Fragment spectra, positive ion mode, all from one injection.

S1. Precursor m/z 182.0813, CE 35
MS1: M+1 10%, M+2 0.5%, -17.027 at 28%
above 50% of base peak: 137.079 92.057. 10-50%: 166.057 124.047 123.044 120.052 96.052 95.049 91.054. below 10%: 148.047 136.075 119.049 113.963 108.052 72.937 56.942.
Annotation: The ion is C9H12NO3+. Much of the strong signal is not assigned to this ion. Retention time: 99 s.

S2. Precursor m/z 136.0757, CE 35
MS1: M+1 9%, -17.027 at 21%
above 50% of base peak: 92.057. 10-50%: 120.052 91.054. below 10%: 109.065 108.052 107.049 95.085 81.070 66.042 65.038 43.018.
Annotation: The ion is C8H10NO+. Possibly formed in the source. Much of the strong signal is not assigned to this ion. Retention time: 100 s.

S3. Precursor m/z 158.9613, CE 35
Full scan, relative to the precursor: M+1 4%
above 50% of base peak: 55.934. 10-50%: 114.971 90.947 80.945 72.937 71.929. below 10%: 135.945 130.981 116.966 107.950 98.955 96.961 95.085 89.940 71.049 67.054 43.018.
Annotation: Reads as inorganic or metal-containing ion. Retention time: 100 s.

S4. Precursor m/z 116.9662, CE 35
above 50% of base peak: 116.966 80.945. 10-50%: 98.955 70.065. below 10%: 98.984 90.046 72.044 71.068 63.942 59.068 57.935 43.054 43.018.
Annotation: Reads as inorganic or metal-containing ion. Retention time: 100 s.

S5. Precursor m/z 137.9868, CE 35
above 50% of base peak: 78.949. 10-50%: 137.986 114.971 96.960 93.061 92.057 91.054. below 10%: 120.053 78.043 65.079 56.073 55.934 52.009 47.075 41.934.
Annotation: Reads as inorganic or metal-containing ion. Retention time: 100 s.

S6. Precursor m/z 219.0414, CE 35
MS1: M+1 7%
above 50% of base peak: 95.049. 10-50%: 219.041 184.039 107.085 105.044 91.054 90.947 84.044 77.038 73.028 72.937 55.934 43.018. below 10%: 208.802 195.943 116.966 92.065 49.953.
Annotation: Low-mass fragments fit 107.085 C8H11+, 105.044 C6H5N2+, 95.049 C6H7O+, 91.054 C7H7+, 84.044 C4H6NO+, 77.038 C6H5+, 73.028 C3H5O2+, 43.018 C2H3O+. Retention time: 100 s.

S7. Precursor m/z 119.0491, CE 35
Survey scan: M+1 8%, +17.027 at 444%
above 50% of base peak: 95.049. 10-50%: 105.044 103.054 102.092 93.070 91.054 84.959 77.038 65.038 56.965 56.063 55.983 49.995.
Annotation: The ion is C8H7O+. Retention time: 100 s.

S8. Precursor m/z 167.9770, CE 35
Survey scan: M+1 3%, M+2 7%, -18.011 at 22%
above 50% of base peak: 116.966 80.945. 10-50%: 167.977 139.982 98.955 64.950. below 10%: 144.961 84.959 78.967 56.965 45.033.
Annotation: Reads as inorganic or metal-containing ion. Retention time: 100 s.

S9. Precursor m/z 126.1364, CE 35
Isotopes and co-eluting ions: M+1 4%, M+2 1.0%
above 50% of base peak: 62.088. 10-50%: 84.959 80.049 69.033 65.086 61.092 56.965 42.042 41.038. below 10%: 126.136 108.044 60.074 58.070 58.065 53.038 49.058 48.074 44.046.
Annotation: No annotation. Retention time: 101 s.

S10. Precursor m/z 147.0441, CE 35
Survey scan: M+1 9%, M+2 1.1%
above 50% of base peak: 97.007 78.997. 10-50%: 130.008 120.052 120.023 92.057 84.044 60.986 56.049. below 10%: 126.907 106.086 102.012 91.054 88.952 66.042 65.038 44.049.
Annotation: The ion is C9H7O2+. A better scan would help confirm this. Much of the strong signal is not assigned to this ion. Retention time: 101 s.

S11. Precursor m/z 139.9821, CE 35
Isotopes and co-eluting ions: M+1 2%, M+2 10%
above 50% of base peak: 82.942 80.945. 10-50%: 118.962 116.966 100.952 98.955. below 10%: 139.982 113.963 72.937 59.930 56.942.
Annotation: Reads as inorganic or metal-containing ion. Retention time: 101 s.

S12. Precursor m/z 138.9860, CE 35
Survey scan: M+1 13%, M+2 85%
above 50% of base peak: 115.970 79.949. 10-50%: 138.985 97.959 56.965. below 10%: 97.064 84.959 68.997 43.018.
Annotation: Reads as inorganic or metal-containing ion. Retention time: 101 s.

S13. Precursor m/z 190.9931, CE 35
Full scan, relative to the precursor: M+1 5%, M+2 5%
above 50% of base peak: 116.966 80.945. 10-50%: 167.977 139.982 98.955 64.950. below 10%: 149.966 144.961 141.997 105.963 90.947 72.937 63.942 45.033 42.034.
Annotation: Reads as inorganic or metal-containing ion. Retention time: 101 s.

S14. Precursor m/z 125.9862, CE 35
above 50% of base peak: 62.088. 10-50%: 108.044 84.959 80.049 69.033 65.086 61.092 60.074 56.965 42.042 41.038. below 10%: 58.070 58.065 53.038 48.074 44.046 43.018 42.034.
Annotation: No confident match or formula. The spectrum may be mixed. Retention time: 102 s.

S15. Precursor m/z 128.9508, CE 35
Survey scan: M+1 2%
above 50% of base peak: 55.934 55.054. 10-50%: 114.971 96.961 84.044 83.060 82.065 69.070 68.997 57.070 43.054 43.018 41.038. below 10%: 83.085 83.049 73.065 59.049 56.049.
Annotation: Ion formula probably C2H3Cl2O2+. The call may need more than this one scan. Much of the strong signal is not assigned to this ion. Retention time: 103 s.

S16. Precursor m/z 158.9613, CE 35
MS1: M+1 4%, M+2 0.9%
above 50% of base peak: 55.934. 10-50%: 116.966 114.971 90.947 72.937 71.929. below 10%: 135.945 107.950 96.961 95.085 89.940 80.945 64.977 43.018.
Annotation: Reads as inorganic or metal-containing ion. Retention time: 103 s.

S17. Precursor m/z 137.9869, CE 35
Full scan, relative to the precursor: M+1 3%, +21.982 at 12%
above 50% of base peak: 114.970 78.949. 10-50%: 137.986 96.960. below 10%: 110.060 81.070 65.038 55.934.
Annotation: Reads as inorganic or metal-containing ion. A better scan would help confirm this. Retention time: 103 s.

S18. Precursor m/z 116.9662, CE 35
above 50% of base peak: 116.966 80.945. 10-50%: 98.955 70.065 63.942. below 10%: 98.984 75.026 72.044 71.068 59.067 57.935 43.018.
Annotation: Reads as inorganic or metal-containing ion. Retention time: 103 s.

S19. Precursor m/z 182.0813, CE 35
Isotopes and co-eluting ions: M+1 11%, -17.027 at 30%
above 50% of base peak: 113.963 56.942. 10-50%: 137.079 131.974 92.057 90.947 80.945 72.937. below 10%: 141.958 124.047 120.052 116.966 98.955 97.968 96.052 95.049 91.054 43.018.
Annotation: Ion formula probably C9H12NO3+. Much of the strong signal is not assigned to this ion. Retention time: 103 s.

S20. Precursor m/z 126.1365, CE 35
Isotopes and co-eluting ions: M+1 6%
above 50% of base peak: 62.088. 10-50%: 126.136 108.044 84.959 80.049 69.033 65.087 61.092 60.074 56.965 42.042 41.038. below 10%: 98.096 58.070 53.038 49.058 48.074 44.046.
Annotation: Unassigned. Retention time: 103 s.

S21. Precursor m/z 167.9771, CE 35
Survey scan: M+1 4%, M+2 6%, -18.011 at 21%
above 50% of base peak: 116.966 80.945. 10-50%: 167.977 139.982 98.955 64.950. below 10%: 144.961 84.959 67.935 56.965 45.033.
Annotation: Reads as inorganic or metal-containing ion. Retention time: 104 s.

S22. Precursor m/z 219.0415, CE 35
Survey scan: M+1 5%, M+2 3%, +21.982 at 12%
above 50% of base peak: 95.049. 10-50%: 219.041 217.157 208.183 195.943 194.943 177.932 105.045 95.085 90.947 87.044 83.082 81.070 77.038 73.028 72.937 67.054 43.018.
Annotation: Low-mass fragments fit 105.045 C6H5N2+, 95.085 C7H11+, 95.049 C6H7O+, 87.044 C4H7O2+, 81.070 C6H9+, 77.038 C6H5+, 73.028 C3H5O2+, 67.054 C5H7+, 43.018 C2H3O+. Retention time: 104 s.

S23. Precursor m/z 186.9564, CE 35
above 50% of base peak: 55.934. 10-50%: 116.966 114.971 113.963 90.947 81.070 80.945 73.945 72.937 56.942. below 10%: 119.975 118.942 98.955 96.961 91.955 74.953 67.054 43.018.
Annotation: Reads as inorganic or metal-containing ion. Retention time: 104 s.

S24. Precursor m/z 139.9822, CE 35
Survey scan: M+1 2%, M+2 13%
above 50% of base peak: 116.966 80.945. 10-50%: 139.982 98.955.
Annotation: Reads as inorganic or metal-containing ion. Retention time: 104 s.

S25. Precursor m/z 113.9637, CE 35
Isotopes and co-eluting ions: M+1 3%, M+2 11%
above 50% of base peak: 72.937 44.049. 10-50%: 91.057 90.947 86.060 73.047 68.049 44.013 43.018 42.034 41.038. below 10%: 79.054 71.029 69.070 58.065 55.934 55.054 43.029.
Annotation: Unknown. Retention time: 104 s.

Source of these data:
Organism: Homo sapiens
Mass spectrometer: Thermo Orbitrap Fusion Lumos Tribrid
Clinical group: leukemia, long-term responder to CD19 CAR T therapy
Material: bone marrow serum
Time: day 28 after CAR T infusion
Method: reversed-phase positive
Treatment: CD19 CAR T cell therapy
Sample: sample source: Bone marrow serum
Dataset: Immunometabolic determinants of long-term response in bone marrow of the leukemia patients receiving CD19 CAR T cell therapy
